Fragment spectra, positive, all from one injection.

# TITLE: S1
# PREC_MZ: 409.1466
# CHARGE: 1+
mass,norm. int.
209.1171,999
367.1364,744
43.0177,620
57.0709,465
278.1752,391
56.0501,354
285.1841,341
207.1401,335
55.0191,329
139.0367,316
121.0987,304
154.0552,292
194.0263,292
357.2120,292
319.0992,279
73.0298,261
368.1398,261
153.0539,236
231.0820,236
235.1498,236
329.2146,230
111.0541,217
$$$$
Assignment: Mass differences fit C2H2O to 367.1364. Fragments with one fitting formula: 153.0539 C8H9O3+, 43.0177 C2H3O+. Retention 11.1 min. CE 20.

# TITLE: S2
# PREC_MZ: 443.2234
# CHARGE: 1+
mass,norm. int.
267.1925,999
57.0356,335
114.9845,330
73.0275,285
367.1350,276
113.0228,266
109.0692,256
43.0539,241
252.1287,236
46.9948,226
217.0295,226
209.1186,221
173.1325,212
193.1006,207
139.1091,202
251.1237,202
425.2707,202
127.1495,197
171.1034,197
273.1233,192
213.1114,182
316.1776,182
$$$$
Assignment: Mass differences fit C6H8O6 to 267.1925. Fragments with one fitting formula: 173.1325 C13H17+, 113.0228 C5H5O3+, 73.0275 C3H5O2+, 43.0539 C3H7+. Retention 11.1 min. CE 20.

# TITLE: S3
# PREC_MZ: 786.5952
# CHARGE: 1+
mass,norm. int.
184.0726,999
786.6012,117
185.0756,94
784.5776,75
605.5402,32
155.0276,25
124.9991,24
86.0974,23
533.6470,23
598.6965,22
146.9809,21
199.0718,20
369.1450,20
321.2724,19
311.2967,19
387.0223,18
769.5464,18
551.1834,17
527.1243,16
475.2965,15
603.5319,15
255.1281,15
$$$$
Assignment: Ion formula C44H85NO8P+; adduct and structure open. Likely class: Glycerophospholipids. This scan alone may not settle the call. Estimated probability 0.96. Retention 11.2 min. CE 20.
Assigned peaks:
m/z 184.0726 C5H15NO4P+
m/z 786.6012 C44H85NO8P+ (precursor)

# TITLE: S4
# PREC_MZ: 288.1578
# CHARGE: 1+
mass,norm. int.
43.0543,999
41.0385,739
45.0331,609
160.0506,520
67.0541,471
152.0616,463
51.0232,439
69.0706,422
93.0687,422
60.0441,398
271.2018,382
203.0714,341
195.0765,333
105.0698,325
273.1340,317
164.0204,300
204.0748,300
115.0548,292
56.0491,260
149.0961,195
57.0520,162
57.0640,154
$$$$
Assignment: Tentative composition C17H22NO3+. Estimated probability 0.87. Retention 11.1 min. CE 20.
Assigned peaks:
m/z 41.0385 C3H5+
m/z 43.0543 C3H7+
m/z 45.0331 C2H5O+
m/z 51.0232 C4H3+
m/z 56.0491 C3H6N+
m/z 60.0441 C2H6NO+
m/z 67.0541 C5H7+
m/z 69.0706 C5H9+
m/z 93.0687 C7H9+ (C10H13NO3 lost)
m/z 105.0698 C8H9+ (C9H13NO3 lost)
m/z 115.0548 C9H7+ (C8H15NO3 lost)
m/z 149.0961 C10H13O+ (C7H9NO2 lost)
m/z 152.0616 C12H8+•
m/z 160.0506 C10H8O2+•
m/z 273.1340 C16H19NO3+•

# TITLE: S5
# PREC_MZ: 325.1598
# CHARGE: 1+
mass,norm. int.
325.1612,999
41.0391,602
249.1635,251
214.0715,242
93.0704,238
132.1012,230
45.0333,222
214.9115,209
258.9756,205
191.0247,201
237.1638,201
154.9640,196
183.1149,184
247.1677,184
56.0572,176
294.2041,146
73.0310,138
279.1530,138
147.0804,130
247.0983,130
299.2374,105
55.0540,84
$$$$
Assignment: Fragments with one fitting formula: 132.1012 C6H14NO2+, 55.0540 C4H7+, 45.0333 C2H5O+. Retention 11.1 min. CE 20.

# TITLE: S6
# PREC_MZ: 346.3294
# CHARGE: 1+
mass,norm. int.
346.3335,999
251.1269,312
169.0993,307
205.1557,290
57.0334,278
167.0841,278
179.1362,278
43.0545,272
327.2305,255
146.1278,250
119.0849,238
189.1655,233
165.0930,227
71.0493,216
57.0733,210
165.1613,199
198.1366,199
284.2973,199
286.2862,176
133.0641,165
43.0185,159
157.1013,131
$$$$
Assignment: Fragments with one fitting formula: 146.1278 C6H16N3O+, 119.0849 C9H11+, 71.0493 C4H7O+, 57.0334 C3H5O+, 43.0545 C3H7+. The spectrum may be mixed. Retention 11.1 min. CE 20.

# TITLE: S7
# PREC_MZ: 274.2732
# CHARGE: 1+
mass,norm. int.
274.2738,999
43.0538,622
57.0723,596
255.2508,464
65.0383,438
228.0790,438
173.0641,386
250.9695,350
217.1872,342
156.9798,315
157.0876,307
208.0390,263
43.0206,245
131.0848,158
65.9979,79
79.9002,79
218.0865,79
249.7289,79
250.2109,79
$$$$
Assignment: Tentative composition C16H36NO2+. Much of the strong signal is not assigned to this ion. Retention 11.1 min. CE 20.

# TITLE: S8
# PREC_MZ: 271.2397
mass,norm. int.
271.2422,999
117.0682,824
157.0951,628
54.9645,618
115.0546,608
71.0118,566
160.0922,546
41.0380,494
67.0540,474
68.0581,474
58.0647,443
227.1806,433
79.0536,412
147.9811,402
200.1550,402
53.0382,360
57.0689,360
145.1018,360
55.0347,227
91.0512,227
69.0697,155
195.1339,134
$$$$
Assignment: Fragments with one fitting formula: 79.0536 C6H7+, 69.0697 C5H9+, 67.0540 C5H7+, 58.0647 C3H8N+, 53.0382 C4H5+, 41.0380 C3H5+. The spectrum may be mixed. Retention 11.1 min. CE 20.

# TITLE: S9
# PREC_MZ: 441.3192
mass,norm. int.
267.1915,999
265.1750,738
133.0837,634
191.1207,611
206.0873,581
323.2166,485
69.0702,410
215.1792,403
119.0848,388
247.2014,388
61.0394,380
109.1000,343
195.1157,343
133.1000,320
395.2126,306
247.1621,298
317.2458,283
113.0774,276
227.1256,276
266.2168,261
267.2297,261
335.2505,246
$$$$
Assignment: Fragments with one fitting formula: 119.0848 C9H11+, 69.0702 C5H9+. The spectrum may be mixed. Retention 11.1 min. CE 20.

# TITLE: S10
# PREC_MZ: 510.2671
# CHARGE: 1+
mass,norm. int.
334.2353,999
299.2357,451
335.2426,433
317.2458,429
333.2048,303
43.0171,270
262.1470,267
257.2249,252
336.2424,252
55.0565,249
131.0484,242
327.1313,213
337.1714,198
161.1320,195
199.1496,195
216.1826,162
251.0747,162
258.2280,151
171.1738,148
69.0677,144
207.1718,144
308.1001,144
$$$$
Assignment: Tentative composition C26H40NO9+. Estimated probability 0.57. Retention 11.1 min. CE 20.
Assigned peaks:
m/z 43.0171 C2H3O+
m/z 131.0484 C9H7O+
m/z 161.1320 C12H17+
m/z 171.1738 C11H23O+
m/z 251.0747 C9H15O8+
m/z 257.2249 C19H29+
m/z 299.2357 C21H31O+
m/z 317.2458 C21H33O2+ (C5H7NO7 lost)
m/z 333.2048 C20H29O4+ (C6H11NO5 lost)
m/z 334.2353 C20H32NO3+ (C6H8O6 lost)
m/z 335.2426 C17H35O6+ (C9H5NO3 lost)
m/z 336.2424 C24H32O+•

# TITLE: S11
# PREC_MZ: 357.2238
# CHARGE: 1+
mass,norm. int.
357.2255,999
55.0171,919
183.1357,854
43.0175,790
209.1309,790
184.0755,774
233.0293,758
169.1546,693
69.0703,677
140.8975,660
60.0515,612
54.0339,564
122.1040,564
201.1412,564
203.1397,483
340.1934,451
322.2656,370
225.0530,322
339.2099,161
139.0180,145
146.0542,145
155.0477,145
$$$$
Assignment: Fragments with one fitting formula: 55.0171 C3H3O+, 54.0339 C3H4N+, 43.0175 C2H3O+. Tentative formulas, best first: C18H30N4NaO2+ (score 0.36, explains 44%). Retention 11.1 min. CE 20.

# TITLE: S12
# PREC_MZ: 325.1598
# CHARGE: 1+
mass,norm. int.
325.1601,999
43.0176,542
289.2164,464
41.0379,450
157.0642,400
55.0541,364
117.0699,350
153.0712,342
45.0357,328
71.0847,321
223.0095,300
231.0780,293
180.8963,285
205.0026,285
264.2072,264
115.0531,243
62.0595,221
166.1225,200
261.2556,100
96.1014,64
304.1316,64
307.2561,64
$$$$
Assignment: Fragments with one fitting formula: 166.1225 C10H16NO+, 117.0699 C9H9+, 71.0847 C5H11+, 62.0595 C2H8NO+, 55.0541 C4H7+, 43.0176 C2H3O+, 41.0379 C3H5+. Retention 11.1 min. CE 20.

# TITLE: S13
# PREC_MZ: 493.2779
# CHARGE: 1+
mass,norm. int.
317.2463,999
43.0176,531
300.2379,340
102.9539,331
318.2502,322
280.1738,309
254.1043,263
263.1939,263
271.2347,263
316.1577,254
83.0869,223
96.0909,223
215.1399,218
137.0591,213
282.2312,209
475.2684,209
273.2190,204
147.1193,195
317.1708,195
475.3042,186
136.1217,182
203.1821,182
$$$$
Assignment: Tentative composition C27H41O8+. This scan alone may not settle the call. Retention 11.1 min. CE 20.

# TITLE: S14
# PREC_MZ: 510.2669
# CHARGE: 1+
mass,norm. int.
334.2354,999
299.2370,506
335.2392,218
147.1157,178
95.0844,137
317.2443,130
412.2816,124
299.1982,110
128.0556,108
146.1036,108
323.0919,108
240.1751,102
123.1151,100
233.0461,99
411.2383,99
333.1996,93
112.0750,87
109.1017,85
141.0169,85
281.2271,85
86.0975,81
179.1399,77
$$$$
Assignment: Tentative composition C26H40NO9+. Estimated probability 0.57. Retention 11.1 min. CE 20.
Assigned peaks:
m/z 95.0844 C7H11+
m/z 109.1017 C8H13+
m/z 112.0750 C6H10NO+
m/z 141.0169 C6H5O4+
m/z 147.1157 C11H15+
m/z 299.1982 C20H27O2+
m/z 334.2354 C20H32NO3+ (C6H8O6 lost)
m/z 412.2816 C23H40O6+•

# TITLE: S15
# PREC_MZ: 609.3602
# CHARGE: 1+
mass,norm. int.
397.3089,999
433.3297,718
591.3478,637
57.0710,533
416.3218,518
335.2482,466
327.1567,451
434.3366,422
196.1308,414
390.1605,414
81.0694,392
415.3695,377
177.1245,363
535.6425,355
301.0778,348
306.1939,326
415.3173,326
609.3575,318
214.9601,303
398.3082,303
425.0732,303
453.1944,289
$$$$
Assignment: Tentative composition C33H53O10+. This scan alone may not settle the call. Much of the strong signal is not assigned to this ion. Retention 11.1 min. CE 20.

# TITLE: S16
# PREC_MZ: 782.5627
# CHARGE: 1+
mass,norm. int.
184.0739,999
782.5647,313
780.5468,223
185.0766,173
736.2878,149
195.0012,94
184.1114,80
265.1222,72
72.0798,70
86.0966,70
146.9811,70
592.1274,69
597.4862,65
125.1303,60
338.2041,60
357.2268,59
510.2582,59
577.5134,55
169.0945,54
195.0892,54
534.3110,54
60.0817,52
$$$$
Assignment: Tentative composition C42H82NNaO8P+. Retention 11.1 min. CE 20.

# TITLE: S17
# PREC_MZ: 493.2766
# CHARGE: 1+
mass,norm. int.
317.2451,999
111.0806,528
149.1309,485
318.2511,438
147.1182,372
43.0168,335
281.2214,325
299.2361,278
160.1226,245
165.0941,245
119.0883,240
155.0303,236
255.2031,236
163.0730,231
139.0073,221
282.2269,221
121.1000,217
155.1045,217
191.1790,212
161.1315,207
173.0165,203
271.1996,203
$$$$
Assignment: Tentative composition C27H41O8+. This scan alone may not settle the call. Much of the strong signal is not assigned to this ion. Retention 11.1 min. CE 20.

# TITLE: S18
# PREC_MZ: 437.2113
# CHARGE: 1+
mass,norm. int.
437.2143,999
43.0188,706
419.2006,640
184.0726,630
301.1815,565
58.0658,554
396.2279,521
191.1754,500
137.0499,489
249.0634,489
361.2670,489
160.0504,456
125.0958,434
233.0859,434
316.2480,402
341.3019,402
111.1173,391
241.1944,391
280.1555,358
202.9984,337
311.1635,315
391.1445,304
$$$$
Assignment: Mass differences fit H2O to 419.2006. Fragments with one fitting formula: 125.0958 C8H13O+. Retention 11.1 min. CE 20.

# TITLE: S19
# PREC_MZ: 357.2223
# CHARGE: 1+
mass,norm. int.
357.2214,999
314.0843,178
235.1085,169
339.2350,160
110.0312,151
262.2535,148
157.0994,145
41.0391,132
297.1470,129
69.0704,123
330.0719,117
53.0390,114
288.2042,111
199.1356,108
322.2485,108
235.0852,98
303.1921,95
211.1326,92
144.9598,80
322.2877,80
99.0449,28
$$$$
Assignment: Mass differences fit 3 H2O to 303.1921. Fragments with one fitting formula: 53.0390 C4H5+. Retention 11.1 min. CE 20.

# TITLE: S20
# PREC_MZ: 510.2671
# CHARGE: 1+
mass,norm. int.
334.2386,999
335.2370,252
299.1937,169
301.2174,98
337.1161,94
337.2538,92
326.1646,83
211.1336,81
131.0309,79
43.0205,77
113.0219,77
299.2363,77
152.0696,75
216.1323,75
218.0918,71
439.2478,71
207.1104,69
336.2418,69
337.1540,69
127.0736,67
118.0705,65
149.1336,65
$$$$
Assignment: Tentative composition C26H40NO9+. This scan alone may not settle the call. Retention 11.1 min. CE 20.

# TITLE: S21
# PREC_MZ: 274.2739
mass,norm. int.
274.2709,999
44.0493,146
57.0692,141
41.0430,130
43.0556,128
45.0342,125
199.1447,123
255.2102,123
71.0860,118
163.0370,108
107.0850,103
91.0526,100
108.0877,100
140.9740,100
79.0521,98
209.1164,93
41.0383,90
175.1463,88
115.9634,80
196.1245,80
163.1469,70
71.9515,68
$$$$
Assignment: Fragments with one fitting formula: 57.0692 C4H9+, 44.0493 C2H6N+, 41.0383 C3H5+. Retention 11.1 min. CE 20.

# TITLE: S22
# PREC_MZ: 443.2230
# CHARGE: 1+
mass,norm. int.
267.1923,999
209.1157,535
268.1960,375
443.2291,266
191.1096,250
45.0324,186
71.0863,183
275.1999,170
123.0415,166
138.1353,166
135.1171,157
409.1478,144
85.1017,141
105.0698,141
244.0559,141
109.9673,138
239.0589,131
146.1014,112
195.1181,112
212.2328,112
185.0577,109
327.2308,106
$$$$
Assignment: Mass differences fit C6H8O6 to 267.1923. Fragments with one fitting formula: 105.0698 C8H9+. Retention 11.2 min. CE 20.

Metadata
Organism: Homo sapiens
MS platform: Bruker TIMS tof MS
Preparation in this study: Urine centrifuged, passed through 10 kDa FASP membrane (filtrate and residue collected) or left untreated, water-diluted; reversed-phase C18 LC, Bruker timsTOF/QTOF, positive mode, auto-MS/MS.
Extract: FASP residue (concentrate)
Material: urine
Run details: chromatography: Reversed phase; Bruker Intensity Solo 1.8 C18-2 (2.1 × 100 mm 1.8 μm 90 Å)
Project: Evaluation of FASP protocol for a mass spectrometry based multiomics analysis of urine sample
